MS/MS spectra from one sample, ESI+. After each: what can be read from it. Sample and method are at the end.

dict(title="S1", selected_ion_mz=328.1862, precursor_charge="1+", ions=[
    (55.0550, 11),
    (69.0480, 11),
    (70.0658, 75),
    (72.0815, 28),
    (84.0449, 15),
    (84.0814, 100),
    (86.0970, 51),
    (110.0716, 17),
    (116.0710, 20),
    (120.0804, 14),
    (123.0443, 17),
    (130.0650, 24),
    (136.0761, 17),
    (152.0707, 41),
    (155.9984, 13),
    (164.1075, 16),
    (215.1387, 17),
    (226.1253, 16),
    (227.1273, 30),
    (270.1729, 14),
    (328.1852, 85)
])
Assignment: Best ion formula, uncertain: C15H26N3O5+. This ion alone may not settle the call. Confidence 0.86. Eluted at 2.4 min.
Peaks:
328.1852: C15H26N3O5+ precursor
227.1273: C12H19O4+ (loss of C3H7N3O)
215.1387: C10H19N2O3+ (loss of C5H7NO2)
164.1075: C10H14NO+ (loss of C5H12N2O4)
152.0707: C8H10NO2+ (loss of C7H16N2O3)
136.0761: C8H10NO+ (loss of C7H16N2O4)
130.0650: C9H8N+ (loss of C6H18N2O5)
123.0443: C7H7O2+
120.0804: C8H10N+
116.0710: C5H10NO2+
110.0716: C5H8N3+
86.0970: C5H12N+
84.0814: C5H10N+
84.0449: C4H6NO+
72.0815: C4H10N+
70.0658: C4H8N+
55.0550: C4H7+

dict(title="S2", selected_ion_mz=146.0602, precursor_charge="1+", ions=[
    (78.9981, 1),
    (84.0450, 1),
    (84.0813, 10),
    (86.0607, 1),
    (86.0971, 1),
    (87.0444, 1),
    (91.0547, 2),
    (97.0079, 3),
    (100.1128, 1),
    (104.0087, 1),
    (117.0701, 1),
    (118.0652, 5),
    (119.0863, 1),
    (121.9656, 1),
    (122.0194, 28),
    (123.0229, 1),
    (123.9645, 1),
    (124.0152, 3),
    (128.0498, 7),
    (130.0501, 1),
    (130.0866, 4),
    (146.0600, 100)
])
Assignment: Composition C9H8NO+; not identified further. Eluted at 2.5 min.

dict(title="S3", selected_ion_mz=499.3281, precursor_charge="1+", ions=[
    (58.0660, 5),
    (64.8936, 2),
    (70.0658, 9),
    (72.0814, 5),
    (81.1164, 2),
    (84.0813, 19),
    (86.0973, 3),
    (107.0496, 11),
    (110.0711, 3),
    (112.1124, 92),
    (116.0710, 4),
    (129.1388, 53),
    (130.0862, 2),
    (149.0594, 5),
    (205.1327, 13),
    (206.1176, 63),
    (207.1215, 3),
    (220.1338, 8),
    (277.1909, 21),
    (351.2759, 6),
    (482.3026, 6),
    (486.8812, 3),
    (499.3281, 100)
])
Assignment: Tentatively O=C(CCc1ccccc1O)NCCCNCCCCNCCCNC(=O)CCc1ccccc1O or a related isomer (C28H42N4O4, [M+H]+). Confidence 0.51. Eluted at 2.4 min.
Peaks:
499.3281: C28H43N4O4+ precursor
482.3026: C28H40N3O4+ (loss of NH3)
351.2759: C19H35N4O2+ (loss of C9H8O2)
277.1909: C16H25N2O2+
220.1338: C13H18NO2+
206.1176: C12H16NO2+
149.0594: C9H9O2+
129.1388: C7H17N2+
112.1124: C7H14N+
107.0496: C7H7O+
84.0813: C5H10N+
72.0814: C4H10N+
70.0658: C4H8N+
58.0660: C3H8N+
Structure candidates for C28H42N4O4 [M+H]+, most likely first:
O=C(CCc1ccccc1O)NCCCNCCCCNCCCNC(=O)CCc1ccccc1O (0.17)
NCCCNCCCCN(CCCNC(=O)CCc1ccc(O)cc1)C(=O)CCc1ccc(O)cc1 (in silico) (0.07)
O=C(CCc1ccc(O)cc1)NCCCNCCCCNCCCNC(=O)CCc1ccc(O)cc1 (0.04)
something else (0.72)

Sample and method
Organism: Rattus norvegicus
Mass spectrometer: Q Exactive
Preparation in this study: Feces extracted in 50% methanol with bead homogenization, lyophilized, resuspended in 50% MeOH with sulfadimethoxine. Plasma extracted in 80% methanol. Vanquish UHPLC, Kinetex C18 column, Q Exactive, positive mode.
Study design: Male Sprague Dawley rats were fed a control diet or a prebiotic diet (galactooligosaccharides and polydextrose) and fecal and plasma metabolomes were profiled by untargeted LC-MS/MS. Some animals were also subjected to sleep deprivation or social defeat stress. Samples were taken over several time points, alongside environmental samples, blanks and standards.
Sample: time: time point 1; treatment: prebiotic diet (GOS and polydextrose); latitude and longitude as deposited: 42.06 N, 87.67 W; strain: Sprague Dawley; method: C18 reverse phase, positive mode, Q Exactive; material: feces; extract: methanol-water methanol-water (1:1)
Title: ONR Primary - Stool and Plasma
Keywords: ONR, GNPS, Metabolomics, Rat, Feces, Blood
